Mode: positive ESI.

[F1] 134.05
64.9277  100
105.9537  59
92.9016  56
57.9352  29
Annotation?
Reads as inorganic or metal-containing ion. Observed at 14.1 min.

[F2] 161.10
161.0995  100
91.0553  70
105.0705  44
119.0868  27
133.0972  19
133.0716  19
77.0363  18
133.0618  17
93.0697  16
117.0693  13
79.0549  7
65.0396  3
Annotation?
No annotation. Observed at 14.1 min.

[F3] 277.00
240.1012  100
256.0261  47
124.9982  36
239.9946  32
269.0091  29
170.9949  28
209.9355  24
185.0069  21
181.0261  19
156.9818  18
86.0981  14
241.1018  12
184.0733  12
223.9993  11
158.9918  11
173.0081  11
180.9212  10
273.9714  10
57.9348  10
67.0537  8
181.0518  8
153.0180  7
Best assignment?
By mass alone: 173.0081 C6H5O6+, 153.0180 C7H5O4+. Observed at 14.1 min.

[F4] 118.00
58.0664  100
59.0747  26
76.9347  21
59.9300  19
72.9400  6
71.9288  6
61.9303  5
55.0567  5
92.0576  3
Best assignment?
Reads as inorganic or metal-containing ion. This scan alone may not settle the call. Observed at 14.1 min.

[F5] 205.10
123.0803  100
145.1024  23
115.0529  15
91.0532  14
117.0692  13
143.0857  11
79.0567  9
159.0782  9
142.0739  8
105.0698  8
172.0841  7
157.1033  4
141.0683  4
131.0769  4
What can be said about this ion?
By mass alone: 143.0857 C11H11+, 105.0698 C8H9+. Observed at 14.1 min.

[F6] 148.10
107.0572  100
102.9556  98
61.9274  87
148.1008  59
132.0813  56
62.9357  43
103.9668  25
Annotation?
Reads as inorganic or metal-containing ion. This scan alone may not settle the call. Observed at 14.1 min.

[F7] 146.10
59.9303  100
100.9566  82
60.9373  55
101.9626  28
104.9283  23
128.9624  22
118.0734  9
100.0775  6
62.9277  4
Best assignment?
Reads as inorganic or metal-containing ion. Observed at 14.1 min.

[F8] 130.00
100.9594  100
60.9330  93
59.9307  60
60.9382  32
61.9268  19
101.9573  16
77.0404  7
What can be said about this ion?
Reads as inorganic or metal-containing ion. Observed at 14.1 min.

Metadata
Organism: Mus musculus
Instrument: ABI Sciex 5600 TripleTOF
Preparation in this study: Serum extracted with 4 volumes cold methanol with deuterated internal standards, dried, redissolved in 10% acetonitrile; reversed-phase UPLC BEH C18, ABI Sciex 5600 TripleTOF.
Treatment: none (chow diet)
Material: serum
Genotype: Ahr knockout (Ahr-/-)
Run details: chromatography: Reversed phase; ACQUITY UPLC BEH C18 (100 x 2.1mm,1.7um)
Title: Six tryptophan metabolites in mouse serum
